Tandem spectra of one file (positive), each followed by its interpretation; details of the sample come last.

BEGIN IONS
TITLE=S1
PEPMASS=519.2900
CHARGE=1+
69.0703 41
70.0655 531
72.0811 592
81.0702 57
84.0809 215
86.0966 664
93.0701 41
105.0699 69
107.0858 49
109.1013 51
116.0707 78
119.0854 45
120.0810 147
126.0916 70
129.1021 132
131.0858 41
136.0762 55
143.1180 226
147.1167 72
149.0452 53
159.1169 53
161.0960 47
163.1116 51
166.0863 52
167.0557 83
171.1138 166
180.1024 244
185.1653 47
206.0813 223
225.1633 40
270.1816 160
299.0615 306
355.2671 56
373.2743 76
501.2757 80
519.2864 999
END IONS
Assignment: By mass alone: 159.1169 C12H15+, 147.1167 C11H15+, 136.0762 C8H10NO+, 131.0858 C10H11+, 120.0810 C8H10N+, 119.0854 C9H11+, 116.0707 C5H10NO2+, 109.1013 C8H13+, 107.0858 C8H11+, 105.0699 C8H9+, 93.0701 C7H9+, 86.0966 C5H12N+, 84.0809 C5H10N+, 81.0702 C6H9+, 72.0811 C4H10N+, 70.0655 C4H8N+, 69.0703 C5H9+. Often a marker: 120.0810 (phenylalanine immonium), 86.0966 (leucine or isoleucine immonium), 84.0809 (lysine or pipecolate immonium); isomers are possible. It comes off at 2.7 min.

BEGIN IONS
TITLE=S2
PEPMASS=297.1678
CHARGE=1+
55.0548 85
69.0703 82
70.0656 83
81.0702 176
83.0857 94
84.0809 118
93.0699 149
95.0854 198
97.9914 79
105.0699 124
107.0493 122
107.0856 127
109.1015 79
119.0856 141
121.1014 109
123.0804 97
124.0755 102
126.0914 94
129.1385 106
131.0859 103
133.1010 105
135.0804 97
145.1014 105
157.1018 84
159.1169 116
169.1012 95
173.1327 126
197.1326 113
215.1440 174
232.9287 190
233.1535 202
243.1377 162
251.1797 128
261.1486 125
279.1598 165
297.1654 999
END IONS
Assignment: Neutral losses: 3 H2O to 243.1377. By mass alone: 173.1327 C13H17+, 169.1012 C13H13+, 159.1169 C12H15+, 157.1018 C12H13+, 145.1014 C11H13+, 133.1010 C10H13+, 131.0859 C10H11+, 129.1385 C7H17N2+, 121.1014 C9H13+, 119.0856 C9H11+, 109.1015 C8H13+, 107.0856 C8H11+, 105.0699 C8H9+, 95.0854 C7H11+, 93.0699 C7H9+, 84.0809 C5H10N+, 83.0857 C6H11+, 81.0702 C6H9+, 70.0656 C4H8N+, 69.0703 C5H9+, 55.0548 C4H7+. Often a marker: 84.0809 (lysine or pipecolate immonium), 70.0656 (proline immonium); isomers are possible. It comes off at 2.7 min.

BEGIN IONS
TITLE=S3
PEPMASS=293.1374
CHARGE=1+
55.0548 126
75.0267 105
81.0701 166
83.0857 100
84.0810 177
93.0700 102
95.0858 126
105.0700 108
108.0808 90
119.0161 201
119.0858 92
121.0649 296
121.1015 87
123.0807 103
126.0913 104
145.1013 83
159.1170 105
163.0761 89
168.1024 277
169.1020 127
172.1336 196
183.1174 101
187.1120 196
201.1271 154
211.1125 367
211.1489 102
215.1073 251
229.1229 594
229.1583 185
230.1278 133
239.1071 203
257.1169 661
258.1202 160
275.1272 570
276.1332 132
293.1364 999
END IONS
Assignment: Neutral losses: H2O to 275.1272, 2 H2O to 257.1169, 3 H2O to 239.1071, CH2O2 + H2O to 229.1229. By mass alone: 169.1020 C13H13+, 159.1170 C12H15+, 145.1013 C11H13+, 121.1015 C9H13+, 119.0858 C9H11+, 108.0808 C7H10N+, 105.0700 C8H9+, 95.0858 C7H11+, 93.0700 C7H9+, 84.0810 C5H10N+, 83.0857 C6H11+, 81.0701 C6H9+, 55.0548 C4H7+. Often a marker: 84.0810 (lysine or pipecolate immonium); isomers are possible. It comes off at 2.7 min.

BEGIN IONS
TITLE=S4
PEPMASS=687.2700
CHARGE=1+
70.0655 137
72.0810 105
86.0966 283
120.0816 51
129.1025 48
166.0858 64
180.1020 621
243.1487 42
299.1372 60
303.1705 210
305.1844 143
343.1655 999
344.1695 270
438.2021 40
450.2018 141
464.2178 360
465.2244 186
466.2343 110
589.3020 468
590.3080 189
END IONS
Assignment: Best ion formula, uncertain: C33H43N4O10S+. Confidence 0.54. It comes off at 2.7 min.
Annotated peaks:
- 70.0655 = C4H8N+
- 72.0810 = C4H10N+
- 86.0966 = C5H12N+
- 120.0816 = C8H10N+
- 129.1025 = C6H13N2O+
- 166.0858 = C9H12NO2+
- 180.1020 = C10H14NO2+
- 243.1487 = C15H19N2O+
- 303.1705 = C17H23N2O3+
- 305.1844 = C17H25N2O3+
- 438.2021 = C24H28N3O5+
- 450.2018 = C25H28N3O5+
- 589.3020 = C33H41N4O6+ loss of H2O4S

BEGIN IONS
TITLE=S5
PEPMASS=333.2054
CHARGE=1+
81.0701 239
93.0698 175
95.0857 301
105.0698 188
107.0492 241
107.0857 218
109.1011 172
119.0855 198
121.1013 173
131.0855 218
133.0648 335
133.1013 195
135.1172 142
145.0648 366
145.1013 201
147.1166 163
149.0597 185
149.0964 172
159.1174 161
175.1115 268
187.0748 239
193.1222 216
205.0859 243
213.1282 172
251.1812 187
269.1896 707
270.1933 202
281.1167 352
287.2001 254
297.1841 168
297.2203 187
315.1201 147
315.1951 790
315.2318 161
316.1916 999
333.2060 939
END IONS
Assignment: C20H29O4+; most likely C20H28O4 as [M+H]+. No structure assigned. Confidence 0.78. It comes off at 2.7 min.
Annotated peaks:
- 81.0701 = C6H9+
- 93.0698 = C7H9+
- 95.0857 = C7H11+
- 105.0698 = C8H9+
- 107.0492 = C7H7O+
- 107.0857 = C8H11+
- 109.1011 = C8H13+
- 119.0855 = C9H11+
- 121.1013 = C9H13+
- 131.0855 = C10H11+
- 133.0648 = C9H9O+
- 133.1013 = C10H13+
- 135.1172 = C10H15+ loss of C10H14O4
- 145.0648 = C10H9O+ loss of C10H20O3
- 145.1013 = C11H13+ loss of C9H16O4
- 147.1166 = C11H15+ loss of C9H14O4
- 149.0597 = C9H9O2+ loss of C11H20O2
- 149.0964 = C10H13O+ loss of C10H16O3
- 159.1174 = C12H15+ loss of C8H14O4
- 175.1115 = C12H15O+ loss of C8H14O3
- 187.0748 = C12H11O2+ loss of C8H18O2
- 193.1222 = C12H17O2+ loss of C8H12O2
- 205.0859 = C12H13O3+ loss of C8H16O
- 213.1282 = C15H17O+ loss of C5H12O3
- 251.1812 = C19H23+ loss of CH6O4
- 269.1896 = C19H25O+ loss of CH2O2 + H2O
- 287.2001 = C19H27O2+ loss of CH2O2
- 297.1841 = C20H25O2+ loss of 2 H2O
- 315.1951 = C20H27O3+ loss of H2O
- 333.2060 = C20H29O4+ precursor
Ranked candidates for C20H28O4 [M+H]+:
- Marrubiin, CC1CC2OC(=O)C3(C)CCCC(C)(C23)C1(O)CCc1ccoc1: 0.18
- not listed: 0.82

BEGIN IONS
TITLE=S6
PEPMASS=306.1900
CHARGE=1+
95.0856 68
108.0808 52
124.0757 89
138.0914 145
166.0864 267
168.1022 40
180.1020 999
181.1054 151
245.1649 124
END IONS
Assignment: By mass alone: 108.0808 C7H10N+, 95.0856 C7H11+. It comes off at 2.7 min.

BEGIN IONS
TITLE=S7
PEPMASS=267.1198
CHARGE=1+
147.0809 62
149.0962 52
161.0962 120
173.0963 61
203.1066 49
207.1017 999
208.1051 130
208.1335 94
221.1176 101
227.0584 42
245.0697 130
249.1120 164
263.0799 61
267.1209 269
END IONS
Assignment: Best ion formula, uncertain: C12H20NaO5+. A better scan would help confirm this. Confidence 0.77. It comes off at 2.7 min.
Annotated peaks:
- 147.0809 = C10H11O+ loss of C2H9NaO4
- 149.0962 = C10H13O+ loss of C2H7NaO4
- 161.0962 = C11H13O+ loss of CH7NaO4
- 173.0963 = C12H13O+ loss of H7NaO4
- 207.1017 = C12H15O3+ loss of H5NaO2
- 267.1209 = C12H20NaO5+ precursor

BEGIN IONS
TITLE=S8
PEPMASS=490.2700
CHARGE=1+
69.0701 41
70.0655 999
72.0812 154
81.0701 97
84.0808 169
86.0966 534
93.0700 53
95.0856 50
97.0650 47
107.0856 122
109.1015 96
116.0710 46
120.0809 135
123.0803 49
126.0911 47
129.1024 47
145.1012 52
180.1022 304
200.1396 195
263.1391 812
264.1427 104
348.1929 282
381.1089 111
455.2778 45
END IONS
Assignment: C24H36N5O6+; most likely C24H35N5O6 as [M+H]+. No structure assigned. Confidence 0.89. It comes off at 2.7 min.
Annotated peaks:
- 69.0701 = C5H9+
- 70.0655 = C4H8N+
- 72.0812 = C4H10N+
- 81.0701 = C6H9+
- 84.0808 = C5H10N+
- 86.0966 = C5H12N+
- 93.0700 = C7H9+
- 95.0856 = C7H11+
- 97.0650 = C6H9O+
- 107.0856 = C8H11+
- 109.1015 = C8H13+
- 116.0710 = C5H10NO2+
- 120.0809 = C8H10N+
- 123.0803 = C8H11O+
- 126.0911 = C7H12NO+
- 129.1024 = C6H13N2O+
- 145.1012 = C11H13+
- 180.1022 = C10H14NO2+
- 200.1396 = C9H18N3O2+
- 263.1391 = C14H19N2O3+
- 348.1929 = C18H26N3O4+ loss of C6H10N2O2
Ranked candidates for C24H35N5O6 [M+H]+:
- CCC(C)C(NC(=O)C(N)CC(N)=O)C(=O)N1CCCC1C(=O)NC(Cc1ccccc1)C(=O)O (in silico): 0.17
- not listed: 0.83

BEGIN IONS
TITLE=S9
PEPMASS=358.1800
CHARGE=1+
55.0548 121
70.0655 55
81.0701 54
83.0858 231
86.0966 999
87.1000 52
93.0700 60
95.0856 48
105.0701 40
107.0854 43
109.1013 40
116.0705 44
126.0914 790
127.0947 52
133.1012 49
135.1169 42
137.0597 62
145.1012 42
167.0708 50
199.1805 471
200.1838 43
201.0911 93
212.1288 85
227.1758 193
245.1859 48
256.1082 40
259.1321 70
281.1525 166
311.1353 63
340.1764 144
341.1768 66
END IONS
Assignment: By mass alone: 93.0700 C7H9+, 86.0966 C5H12N+, 83.0858 C6H11+, 81.0701 C6H9+, 70.0655 C4H8N+, 55.0548 C4H7+. Often a marker: 86.0966 (leucine or isoleucine immonium); isomers are possible. Candidate ion formulas, none certain: C16H28N3O4S+, score 0.20. It comes off at 2.7 min.

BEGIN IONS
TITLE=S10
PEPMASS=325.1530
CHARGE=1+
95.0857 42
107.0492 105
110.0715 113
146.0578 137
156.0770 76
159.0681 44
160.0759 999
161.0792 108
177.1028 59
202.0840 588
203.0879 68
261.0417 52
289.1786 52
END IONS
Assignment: Best ion formula, uncertain: C19H21N2O3+. The call may need more than this one scan. Confidence 0.57. It comes off at 2.7 min.
Annotated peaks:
- 95.0857 = C7H11+
- 107.0492 = C7H7O+
- 160.0759 = C10H10NO+ loss of C9H11NO2
- 177.1028 = C10H13N2O+ loss of C9H8O2

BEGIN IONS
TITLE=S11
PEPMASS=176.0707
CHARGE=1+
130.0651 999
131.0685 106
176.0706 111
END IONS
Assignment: [M+H]+ of C10H9NO2, probably Indole-3-acetic acid, O=C(O)Cc1c[nH]c2ccccc12. Confidence 0.82. It comes off at 2.8 min.
Annotated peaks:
- 130.0651 = C9H8N+ indolylmethyl (quinolinium)
- 176.0706 = C10H10NO2+ precursor
Ranked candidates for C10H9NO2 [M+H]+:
- Indole-3-acetic acid, O=C(O)Cc1c[nH]c2ccccc12: 0.82
- not listed: 0.18

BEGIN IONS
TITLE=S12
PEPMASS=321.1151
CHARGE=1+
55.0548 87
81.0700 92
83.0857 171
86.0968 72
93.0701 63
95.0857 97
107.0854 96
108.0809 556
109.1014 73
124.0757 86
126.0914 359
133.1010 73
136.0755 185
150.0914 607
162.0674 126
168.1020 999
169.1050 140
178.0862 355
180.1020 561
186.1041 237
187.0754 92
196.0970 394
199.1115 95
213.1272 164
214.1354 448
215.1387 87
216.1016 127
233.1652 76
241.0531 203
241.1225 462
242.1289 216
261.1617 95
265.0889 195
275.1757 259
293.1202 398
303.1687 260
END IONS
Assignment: Neutral losses: CO to 293.1202. By mass alone: 133.1010 C10H13+, 109.1014 C8H13+, 108.0809 C7H10N+, 107.0854 C8H11+, 95.0857 C7H11+, 93.0701 C7H9+, 86.0968 C5H12N+, 83.0857 C6H11+, 81.0700 C6H9+, 55.0548 C4H7+. It comes off at 2.8 min.

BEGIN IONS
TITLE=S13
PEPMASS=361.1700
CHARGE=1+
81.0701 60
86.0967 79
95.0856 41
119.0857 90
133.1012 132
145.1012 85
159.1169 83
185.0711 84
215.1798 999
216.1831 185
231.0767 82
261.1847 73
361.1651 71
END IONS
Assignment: By mass alone: 159.1169 C12H15+, 145.1012 C11H13+, 133.1012 C10H13+, 119.0857 C9H11+, 86.0967 C5H12N+, 81.0701 C6H9+. It comes off at 2.8 min.

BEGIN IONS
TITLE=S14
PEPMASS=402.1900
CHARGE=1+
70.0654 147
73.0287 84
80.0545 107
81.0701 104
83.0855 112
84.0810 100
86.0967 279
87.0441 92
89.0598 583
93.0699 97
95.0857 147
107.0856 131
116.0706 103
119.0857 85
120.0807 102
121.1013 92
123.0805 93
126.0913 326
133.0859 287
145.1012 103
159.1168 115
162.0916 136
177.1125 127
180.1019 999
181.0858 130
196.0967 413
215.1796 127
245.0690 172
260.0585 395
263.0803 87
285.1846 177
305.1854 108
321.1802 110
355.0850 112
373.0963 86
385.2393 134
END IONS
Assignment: Best ion formula, uncertain: C22H28NO6+. This ion alone may not settle the call. Confidence 0.65. It comes off at 2.8 min.
Annotated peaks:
- 70.0654 = C4H8N+
- 73.0287 = C3H5O2+
- 81.0701 = C6H9+
- 83.0855 = C6H11+
- 84.0810 = C5H10N+
- 86.0967 = C5H12N+
- 87.0441 = C4H7O2+
- 93.0699 = C7H9+
- 95.0857 = C7H11+
- 107.0856 = C8H11+
- 116.0706 = C5H10NO2+
- 119.0857 = C9H11+
- 120.0807 = C8H10N+
- 121.1013 = C9H13+
- 123.0805 = C8H11O+
- 126.0913 = C7H12NO+
- 145.1012 = C11H13+
- 159.1168 = C12H15+
- 162.0916 = C10H12NO+
- 180.1019 = C10H14NO2+
- 181.0858 = C10H13O3+
- 196.0967 = C10H14NO3+
- 215.1796 = C16H23+ loss of C6H5NO6
- 245.0690 = C13H11NO4+•
- 285.1846 = C19H25O2+ loss of C3H3NO4

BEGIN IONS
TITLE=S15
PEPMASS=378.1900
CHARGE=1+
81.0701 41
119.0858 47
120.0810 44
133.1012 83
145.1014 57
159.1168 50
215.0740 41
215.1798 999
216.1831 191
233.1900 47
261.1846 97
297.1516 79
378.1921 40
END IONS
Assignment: Candidate ion formulas, none certain: C20H28NO6+, score 0.61. The first would be C20H24O6 as [M+NH4]+. Assuming C20H28NO6+: fragments: 261.1846 C17H25O2+, 233.1900 C16H25O+, 215.1798 C16H23+, 159.1168 C12H15+, 145.1014 C11H13+, 133.1012 C10H13+, 119.0858 C9H11+, 81.0701 C6H9+. It comes off at 2.8 min.

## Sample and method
Source: Rattus norvegicus
Acquired on: Q Exactive
Material: feces
Title: ONR RatStudy
MassIVE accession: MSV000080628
